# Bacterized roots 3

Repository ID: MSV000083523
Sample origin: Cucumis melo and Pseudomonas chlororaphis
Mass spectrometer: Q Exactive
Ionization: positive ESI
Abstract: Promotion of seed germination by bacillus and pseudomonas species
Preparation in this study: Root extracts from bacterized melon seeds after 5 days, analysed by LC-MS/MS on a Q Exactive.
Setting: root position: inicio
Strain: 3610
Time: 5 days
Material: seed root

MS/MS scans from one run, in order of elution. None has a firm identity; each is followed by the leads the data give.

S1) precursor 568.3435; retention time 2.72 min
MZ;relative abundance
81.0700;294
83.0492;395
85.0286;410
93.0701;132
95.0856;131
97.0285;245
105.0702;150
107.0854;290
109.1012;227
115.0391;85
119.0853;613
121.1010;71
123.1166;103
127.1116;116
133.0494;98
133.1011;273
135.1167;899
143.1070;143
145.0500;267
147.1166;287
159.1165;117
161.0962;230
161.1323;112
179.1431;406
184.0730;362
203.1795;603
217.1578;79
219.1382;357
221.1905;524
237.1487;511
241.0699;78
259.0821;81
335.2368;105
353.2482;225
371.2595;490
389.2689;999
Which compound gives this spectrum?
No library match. Formula candidates: C37H46NO4+ (score 0.33, explains 100%). Small ions: 161.1323 C12H17+, 159.1165 C12H15+, 147.1166 C11H15+, 143.1070 C8H15O2+, 135.1167 C10H15+, 133.1011 C10H13+, 127.1116 C8H15O+, 123.1166 C9H15+, 121.1010 C9H13+, 119.0853 C9H11+, 115.0391 C5H7O3+, 109.1012 C8H13+, 107.0854 C8H11+, 105.0702 C8H9+, 97.0285 C5H5O2+, 95.0856 C7H11+, 93.0701 C7H9+, 85.0286 C4H5O2+, 83.0492 C5H7O+, 81.0700 C6H9+.

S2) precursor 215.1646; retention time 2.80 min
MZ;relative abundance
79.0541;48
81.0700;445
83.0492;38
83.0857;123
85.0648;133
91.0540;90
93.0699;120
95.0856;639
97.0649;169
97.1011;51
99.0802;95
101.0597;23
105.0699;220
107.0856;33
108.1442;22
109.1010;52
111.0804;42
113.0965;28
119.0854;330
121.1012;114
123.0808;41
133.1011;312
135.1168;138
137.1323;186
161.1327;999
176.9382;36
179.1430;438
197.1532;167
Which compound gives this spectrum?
Ion C12H23O3+, likely [M+H]+ of C12H22O3; structure open.
Peak assignments: 79.0541 C6H7+ loss of C6H16O3; 81.0700 C6H9+ loss of C6H14O3; 83.0857 C6H11+ loss of C6H12O3; 85.0648 C5H9O+ loss of C7H14O2; 91.0540 C7H7+ loss of C5H16O3; 93.0699 C7H9+ loss of C5H14O3; 95.0856 C7H11+ loss of C5H12O3; 97.0649 C6H9O+ loss of C6H14O2; 97.1011 C7H13+ loss of C5H10O3; 99.0802 C6H11O+ loss of C6H12O2; 105.0699 C8H9+ loss of C4H14O3; 109.1010 C8H13+ loss of C4H10O3; 111.0804 C7H11O+ loss of C5H12O2; 119.0854 C9H11+ loss of C3H12O3; 121.1012 C9H13+ loss of C3H10O3; 133.1011 C10H13+ loss of C2H10O3; 135.1168 C10H15+ loss of C2H8O3; 137.1323 C10H17+ loss of C2H6O3; 161.1327 C12H17+ loss of 3 H2O; 179.1430 C12H19O+ loss of 2 H2O; 197.1532 C12H21O2+ loss of H2O

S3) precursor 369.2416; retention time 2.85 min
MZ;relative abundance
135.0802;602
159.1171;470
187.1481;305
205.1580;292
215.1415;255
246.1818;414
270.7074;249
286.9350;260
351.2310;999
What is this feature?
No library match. Formula candidates: C24H33O3+ (score 0.84, explains 62%). If C24H33O3+: peaks explained: 351.2310 C24H31O2+, 205.1580 C14H21O+, 187.1481 C14H19+, 159.1171 C12H15+, 135.0802 C9H11O+. Neutral losses: H2O to 351.2310.

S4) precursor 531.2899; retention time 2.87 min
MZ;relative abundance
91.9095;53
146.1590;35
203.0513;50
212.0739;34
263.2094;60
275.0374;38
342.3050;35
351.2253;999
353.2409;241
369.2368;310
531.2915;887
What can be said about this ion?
Ion C23H44N2NaO10+, likely [M+Na]+ of C23H44N2O10; structure open.
Peak assignments: 203.0513 C3H11N2O8+; 263.2094 C14H28N2NaO+; 351.2253 C17H32N2NaO4+ loss of C6H12O6; 353.2409 C17H34N2NaO4+ loss of C6H10O6; 369.2368 C17H34N2NaO5+ loss of C6H10O5; 531.2915 precursor

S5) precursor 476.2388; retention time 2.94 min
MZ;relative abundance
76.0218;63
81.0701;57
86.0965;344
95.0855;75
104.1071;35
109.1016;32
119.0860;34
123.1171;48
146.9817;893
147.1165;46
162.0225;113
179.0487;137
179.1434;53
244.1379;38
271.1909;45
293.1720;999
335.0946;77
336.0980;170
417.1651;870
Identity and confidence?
A weak lead: PC 12:0, C20H40NO8P, [M+Na]+.
Peak assignments: 81.0701 C6H9+; 86.0965 C5H12N+; 95.0855 C7H11+; 123.1171 C9H15+; 146.9817 C2H5NaO4P+; 147.1165 C11H15+; 179.0487 C13H7O+; 179.1434 C12H19O+; 271.1909 C15H27O4+; 293.1720 C15H26NaO4+ loss of C5H14NO4P; 417.1651 C17H31NaO8P+ loss of C3H9N

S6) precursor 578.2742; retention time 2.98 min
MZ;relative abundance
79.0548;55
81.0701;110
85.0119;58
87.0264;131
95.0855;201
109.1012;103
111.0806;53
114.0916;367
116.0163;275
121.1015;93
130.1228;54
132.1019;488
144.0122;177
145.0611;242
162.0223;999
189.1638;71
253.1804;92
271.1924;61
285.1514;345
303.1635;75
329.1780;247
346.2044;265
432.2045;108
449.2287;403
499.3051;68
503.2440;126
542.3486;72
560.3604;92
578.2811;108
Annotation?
Ion C25H44N3O10S+, likely [M+H]+ of C25H43N3O10S; structure open.
Peak assignments: 79.0548 C6H7+; 81.0701 C6H9+; 87.0264 C4H7S+; 95.0855 C7H11+; 109.1012 C8H13+; 111.0806 C7H11O+; 114.0916 C6H12NO+; 116.0163 C4H6NOS+; 121.1015 C9H13+; 130.1228 C7H16NO+; 132.1019 C6H14NO2+; 144.0122 C5H6NO2S+; 145.0611 C5H9N2O3+; 162.0223 C5H8NO3S+; 189.1638 C14H21+; 253.1804 C15H25O3+; 285.1514 C15H25O3S+; 303.1635 C15H27O4S+; 329.1780 C17H29O4S+; 346.2044 C17H32NO4S+; 432.2045 C20H34NO7S+ loss of C5H10N2O3; 449.2287 C23H33N2O7+ loss of C2H11NO3S; 503.2440 C23H39N2O8S+ loss of C2H5NO2; 578.2811 precursor

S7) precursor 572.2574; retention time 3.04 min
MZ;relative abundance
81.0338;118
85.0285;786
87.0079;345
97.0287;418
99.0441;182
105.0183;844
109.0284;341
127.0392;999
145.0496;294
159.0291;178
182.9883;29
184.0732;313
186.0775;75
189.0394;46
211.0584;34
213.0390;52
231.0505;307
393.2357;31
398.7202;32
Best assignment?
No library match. No formula scored well. Small ions: 145.0496 C6H9O4+, 127.0392 C6H7O3+, 109.0284 C6H5O2+, 105.0183 C3H5O4+, 99.0441 C5H7O2+, 97.0287 C5H5O2+, 87.0079 C3H3O3+, 85.0285 C4H5O2+, 81.0338 C5H5O+.

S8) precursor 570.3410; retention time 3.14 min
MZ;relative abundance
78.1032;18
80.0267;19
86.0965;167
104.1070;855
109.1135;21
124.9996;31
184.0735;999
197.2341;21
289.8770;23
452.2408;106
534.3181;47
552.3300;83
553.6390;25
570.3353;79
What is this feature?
A weak lead: LPC 18:1;O3, C26H52NO10P, [M+H]+.
Peak assignments: 86.0965 C5H12N+; 104.1070 C5H14NO+; 184.0735 C5H15NO4P+; 452.2408 C20H39NO8P+ loss of C6H14O2; 534.3181 C26H49NO8P+ loss of 2 H2O; 552.3300 C26H51NO9P+ loss of H2O; 570.3353 precursor

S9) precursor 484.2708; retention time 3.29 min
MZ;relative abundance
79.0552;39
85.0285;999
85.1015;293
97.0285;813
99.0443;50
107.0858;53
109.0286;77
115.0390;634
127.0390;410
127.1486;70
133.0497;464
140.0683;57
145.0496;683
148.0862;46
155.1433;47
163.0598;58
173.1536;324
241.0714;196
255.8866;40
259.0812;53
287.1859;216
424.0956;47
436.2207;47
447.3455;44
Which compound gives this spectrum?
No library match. Formula candidates: C28H38NO6+ (score 0.48, explains 90%). Small ions: 173.1536 C10H21O2+, 145.0496 C6H9O4+, 133.0497 C5H9O4+, 127.1486 C9H19+, 127.0390 C6H7O3+, 115.0390 C5H7O3+, 109.0286 C6H5O2+, 107.0858 C8H11+, 99.0443 C5H7O2+, 97.0285 C5H5O2+, 85.1015 C6H13+, 85.0285 C4H5O2+.

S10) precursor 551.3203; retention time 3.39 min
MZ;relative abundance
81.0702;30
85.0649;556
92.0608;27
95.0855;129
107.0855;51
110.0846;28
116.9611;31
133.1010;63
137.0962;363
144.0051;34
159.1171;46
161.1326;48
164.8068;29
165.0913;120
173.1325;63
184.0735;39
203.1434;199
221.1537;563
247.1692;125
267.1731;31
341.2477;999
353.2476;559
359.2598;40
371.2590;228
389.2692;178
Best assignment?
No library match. Formula candidates: C30H47O9+ (score 0.25, explains 95%). Small ions: 173.1325 C13H17+, 137.0962 C9H13O+, 133.1010 C10H13+, 107.0855 C8H11+, 95.0855 C7H11+, 85.0649 C5H9O+.

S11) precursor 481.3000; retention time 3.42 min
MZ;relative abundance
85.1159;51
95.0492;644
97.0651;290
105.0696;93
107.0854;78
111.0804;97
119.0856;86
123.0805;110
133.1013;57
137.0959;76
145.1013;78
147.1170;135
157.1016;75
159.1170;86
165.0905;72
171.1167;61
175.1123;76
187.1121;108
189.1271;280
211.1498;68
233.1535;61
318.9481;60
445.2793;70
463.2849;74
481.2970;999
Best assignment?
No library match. Formula candidates: C23H45O10+ (score 0.39, explains 92%). Neutral losses: 2 H2O to 445.2793. Small ions: 171.1167 C13H15+, 159.1170 C12H15+, 157.1016 C12H13+, 147.1170 C11H15+, 145.1013 C11H13+, 137.0959 C9H13O+, 133.1013 C10H13+, 123.0805 C8H11O+, 119.0856 C9H11+, 111.0804 C7H11O+, 107.0854 C8H11+, 105.0696 C8H9+, 97.0651 C6H9O+, 95.0492 C6H7O+.

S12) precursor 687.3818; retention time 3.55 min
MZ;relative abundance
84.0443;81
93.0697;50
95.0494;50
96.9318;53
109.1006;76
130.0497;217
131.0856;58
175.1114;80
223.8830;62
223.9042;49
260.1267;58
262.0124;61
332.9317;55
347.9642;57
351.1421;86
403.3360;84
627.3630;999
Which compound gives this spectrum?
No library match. No formula scored well. Small ions: 131.0856 C10H11+, 130.0497 C5H8NO3+, 109.1006 C8H13+, 95.0494 C6H7O+, 84.0443 C4H6NO+.

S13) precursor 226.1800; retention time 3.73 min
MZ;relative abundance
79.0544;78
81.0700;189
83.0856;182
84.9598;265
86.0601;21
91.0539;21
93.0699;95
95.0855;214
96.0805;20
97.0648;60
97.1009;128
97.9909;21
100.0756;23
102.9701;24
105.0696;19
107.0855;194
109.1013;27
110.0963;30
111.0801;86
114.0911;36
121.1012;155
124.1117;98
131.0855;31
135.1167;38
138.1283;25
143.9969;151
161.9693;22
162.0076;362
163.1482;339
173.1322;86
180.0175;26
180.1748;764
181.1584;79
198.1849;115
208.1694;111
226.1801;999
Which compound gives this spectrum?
Best ion formula, uncertain: C13H24NO2+.
Peak assignments: 79.0544 C6H7+ loss of C7H17NO2; 81.0700 C6H9+ loss of C7H15NO2; 83.0856 C6H11+ loss of C7H13NO2; 93.0699 C7H9+ loss of C6H15NO2; 95.0855 C7H11+ loss of C6H13NO2; 97.0648 C6H9O+ loss of C7H15NO; 97.1009 C7H13+ loss of C6H11NO2; 107.0855 C8H11+ loss of C5H13NO2; 111.0801 C7H11O+ loss of C6H13NO; 114.0911 C6H12NO+ loss of C7H12O; 121.1012 C9H13+ loss of C4H11NO2; 124.1117 C8H14N+ loss of C5H10O2; 131.0855 C10H11+ loss of C3H13NO2; 135.1167 C10H15+ loss of C3H9NO2; 163.1482 C12H19+ loss of CH5NO2; 173.1322 C13H17+ loss of 2 H2O + NH3; 180.1748 C12H22N+ loss of CH2O2; 181.1584 C12H21O+ loss of CH3NO; 198.1849 C12H24NO+ loss of CO; 208.1694 C13H22NO+ loss of H2O; 226.1801 precursor

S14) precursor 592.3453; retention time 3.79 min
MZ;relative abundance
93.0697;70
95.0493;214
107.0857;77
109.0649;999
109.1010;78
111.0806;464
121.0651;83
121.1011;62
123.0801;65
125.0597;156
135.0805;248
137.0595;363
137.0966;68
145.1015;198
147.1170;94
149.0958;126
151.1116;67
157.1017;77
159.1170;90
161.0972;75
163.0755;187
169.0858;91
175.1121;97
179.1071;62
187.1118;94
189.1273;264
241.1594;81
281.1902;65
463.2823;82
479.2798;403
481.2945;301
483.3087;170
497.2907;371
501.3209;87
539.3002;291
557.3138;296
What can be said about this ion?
Ion C32H50NO9+, likely [M+NH4]+ of C32H46O9; structure open. Class: Steroids and steroid derivatives.
Peak assignments: 93.0697 C7H9+; 95.0493 C6H7O+; 107.0857 C8H11+; 109.0649 C7H9O+; 109.1010 C8H13+; 111.0806 C7H11O+; 121.0651 C8H9O+; 121.1011 C9H13+; 123.0801 C8H11O+; 125.0597 C7H9O2+; 135.0805 C9H11O+; 137.0595 C8H9O2+; 137.0966 C9H13O+; 145.1015 C11H13+; 147.1170 C11H15+; 149.0958 C10H13O+; 151.1116 C10H15O+; 157.1017 C12H13+; 159.1170 C12H15+; 163.0755 C10H11O2+; 169.0858 C9H13O3+; 175.1121 C12H15O+; 179.1071 C11H15O2+; 187.1118 C13H15O+; 189.1273 C13H17O+; 241.1594 C17H21O+; 281.1902 C20H25O+; 479.2798 C30H39O5+ loss of C2H11NO4; 481.2945 C30H41O5+ loss of C2H9NO4; 483.3087 C30H43O5+ loss of C2H7NO4; 497.2907 C30H41O6+ loss of C2H9NO3; 501.3209 C30H45O6+ loss of C2H5NO3; 539.3002 C32H43O7+ loss of 2 H2O + NH3

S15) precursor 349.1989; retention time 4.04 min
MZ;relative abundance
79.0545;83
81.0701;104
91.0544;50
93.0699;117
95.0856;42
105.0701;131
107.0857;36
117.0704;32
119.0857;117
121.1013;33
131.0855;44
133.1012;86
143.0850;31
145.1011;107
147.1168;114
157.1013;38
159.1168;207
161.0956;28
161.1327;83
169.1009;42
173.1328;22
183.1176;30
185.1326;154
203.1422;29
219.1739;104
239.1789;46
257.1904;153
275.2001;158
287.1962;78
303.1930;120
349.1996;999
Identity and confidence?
Ion C18H30NaO5+, likely [M+Na]+ of C18H30O5; structure open. Another ion of the same compound would help confirm this.
Peak assignments: 79.0545 C6H7+; 81.0701 C6H9+; 91.0544 C7H7+; 93.0699 C7H9+; 95.0856 C7H11+; 105.0701 C8H9+; 107.0857 C8H11+; 117.0704 C9H9+; 119.0857 C9H11+; 121.1013 C9H13+; 131.0855 C10H11+; 133.1012 C10H13+; 143.0850 C11H11+; 145.1011 C11H13+; 147.1168 C11H15+; 157.1013 C12H13+ loss of C6H17NaO5; 159.1168 C12H15+ loss of C6H15NaO5; 161.0956 C11H13O+ loss of C7H17NaO4; 161.1327 C12H17+ loss of C6H13NaO5; 169.1009 C13H13+ loss of C5H17NaO5; 173.1328 C13H17+ loss of C5H13NaO5; 183.1176 C14H15+ loss of C4H15NaO5; 185.1326 C14H17+ loss of C4H13NaO5; 203.1422 C14H19O+ loss of C4H11NaO4; 219.1739 C15H23O+ loss of C3H7NaO4; 257.1904 C18H25O+ loss of H5NaO4; 275.2001 C18H27O2+ loss of H3NaO3; 303.1930 C17H28NaO3+ loss of CH2O2; 349.1996 precursor

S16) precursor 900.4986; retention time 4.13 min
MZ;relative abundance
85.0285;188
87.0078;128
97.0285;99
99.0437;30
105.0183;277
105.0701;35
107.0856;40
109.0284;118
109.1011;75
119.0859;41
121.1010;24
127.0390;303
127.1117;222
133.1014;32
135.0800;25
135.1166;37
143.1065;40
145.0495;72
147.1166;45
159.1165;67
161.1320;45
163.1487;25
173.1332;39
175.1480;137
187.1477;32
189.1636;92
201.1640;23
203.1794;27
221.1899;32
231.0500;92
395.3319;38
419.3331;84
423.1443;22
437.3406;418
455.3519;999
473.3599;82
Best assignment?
Ion C45H74NO17+, likely [M+NH4]+ of C45H70O17; structure open.
Peak assignments: 85.0285 C4H5O2+; 87.0078 C3H3O3+; 97.0285 C5H5O2+; 105.0183 C3H5O4+; 107.0856 C8H11+; 109.0284 C6H5O2+; 109.1011 C8H13+; 119.0859 C9H11+; 127.0390 C6H7O3+; 127.1117 C8H15O+; 143.1065 C8H15O2+; 145.0495 C6H9O4+; 147.1166 C11H15+; 159.1165 C12H15+; 161.1320 C12H17+; 175.1480 C13H19+; 189.1636 C14H21+; 231.0500 C9H11O7+; 437.3406 C30H45O2+; 455.3519 C30H47O3+
